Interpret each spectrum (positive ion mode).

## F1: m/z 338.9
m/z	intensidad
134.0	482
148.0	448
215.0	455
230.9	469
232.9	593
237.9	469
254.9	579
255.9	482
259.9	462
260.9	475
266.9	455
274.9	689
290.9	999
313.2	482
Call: Likely inorganic or metal-containing ion. Estimated probability 0.65. RT 120 s.

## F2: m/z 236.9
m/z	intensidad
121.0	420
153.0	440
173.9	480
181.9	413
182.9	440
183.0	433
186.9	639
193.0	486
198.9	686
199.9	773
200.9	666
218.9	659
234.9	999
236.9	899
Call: Likely inorganic or metal-containing ion. Estimated probability 0.65. RT 125 s.

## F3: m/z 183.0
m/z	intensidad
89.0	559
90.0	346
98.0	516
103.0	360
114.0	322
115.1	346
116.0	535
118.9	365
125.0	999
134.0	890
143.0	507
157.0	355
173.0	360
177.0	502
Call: Likely inorganic or metal-containing ion. Estimated probability 0.65. RT 123 s.

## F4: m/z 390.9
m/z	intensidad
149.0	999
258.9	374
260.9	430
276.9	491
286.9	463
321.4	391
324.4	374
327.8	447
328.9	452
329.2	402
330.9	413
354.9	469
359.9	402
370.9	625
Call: Likely inorganic or metal-containing ion. Estimated probability 0.65. RT 133 s.

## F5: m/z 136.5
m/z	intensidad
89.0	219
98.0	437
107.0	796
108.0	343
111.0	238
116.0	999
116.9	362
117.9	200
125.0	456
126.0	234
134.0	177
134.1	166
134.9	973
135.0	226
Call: Likely inorganic or metal-containing ion. Estimated probability 0.80. RT 119 s.

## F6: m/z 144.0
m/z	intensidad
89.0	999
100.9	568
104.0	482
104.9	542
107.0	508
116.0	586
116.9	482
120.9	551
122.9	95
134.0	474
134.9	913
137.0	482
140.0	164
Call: Likely inorganic or metal-containing ion. Estimated probability 0.65. RT 129 s.

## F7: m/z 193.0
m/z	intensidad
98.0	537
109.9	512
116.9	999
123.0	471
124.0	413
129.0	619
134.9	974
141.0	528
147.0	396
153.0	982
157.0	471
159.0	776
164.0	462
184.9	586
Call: Likely inorganic or metal-containing ion. Estimated probability 0.65. RT 122 s.

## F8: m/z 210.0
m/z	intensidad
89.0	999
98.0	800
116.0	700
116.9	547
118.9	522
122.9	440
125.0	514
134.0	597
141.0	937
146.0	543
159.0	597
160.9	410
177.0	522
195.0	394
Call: Likely inorganic or metal-containing ion. Estimated probability 0.65. RT 131 s.

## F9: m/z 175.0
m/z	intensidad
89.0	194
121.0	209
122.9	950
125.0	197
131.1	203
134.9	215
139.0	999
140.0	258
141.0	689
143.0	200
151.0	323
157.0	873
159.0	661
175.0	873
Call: Likely inorganic or metal-containing ion. Estimated probability 0.65. RT 118 s.

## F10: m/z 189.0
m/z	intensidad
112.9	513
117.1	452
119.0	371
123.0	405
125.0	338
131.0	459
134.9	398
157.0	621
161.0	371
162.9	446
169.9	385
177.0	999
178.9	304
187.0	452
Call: Likely inorganic or metal-containing ion. Estimated probability 0.65. RT 130 s.

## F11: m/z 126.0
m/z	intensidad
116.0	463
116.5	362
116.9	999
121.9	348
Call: Likely inorganic or metal-containing ion. Estimated probability 0.80. RT 129 s.

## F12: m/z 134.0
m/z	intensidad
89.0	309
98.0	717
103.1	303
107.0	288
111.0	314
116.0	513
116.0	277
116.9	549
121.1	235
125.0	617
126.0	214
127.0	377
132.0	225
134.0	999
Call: Likely inorganic or metal-containing ion. Estimated probability 0.80. RT 127 s.

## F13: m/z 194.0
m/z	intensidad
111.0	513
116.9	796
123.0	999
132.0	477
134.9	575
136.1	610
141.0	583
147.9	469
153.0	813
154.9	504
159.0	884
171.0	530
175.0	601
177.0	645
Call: Likely inorganic or metal-containing ion. Estimated probability 0.65. RT 117 s.

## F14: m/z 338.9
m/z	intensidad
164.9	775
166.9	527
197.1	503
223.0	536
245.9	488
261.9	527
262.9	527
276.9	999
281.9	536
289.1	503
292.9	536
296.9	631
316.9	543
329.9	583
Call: Likely inorganic or metal-containing ion. Estimated probability 0.65. RT 125 s.

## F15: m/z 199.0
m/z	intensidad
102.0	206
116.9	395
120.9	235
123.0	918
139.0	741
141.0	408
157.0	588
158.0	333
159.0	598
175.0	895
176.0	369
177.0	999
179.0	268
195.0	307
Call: Likely inorganic or metal-containing ion. Estimated probability 0.65. RT 130 s.

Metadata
Organism: Homo sapiens
Instrument: maXis
Material: sputum
Method: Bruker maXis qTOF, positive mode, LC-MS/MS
Clinical group: cystic fibrosis
Extract: ethyl acetate then methanol
Project: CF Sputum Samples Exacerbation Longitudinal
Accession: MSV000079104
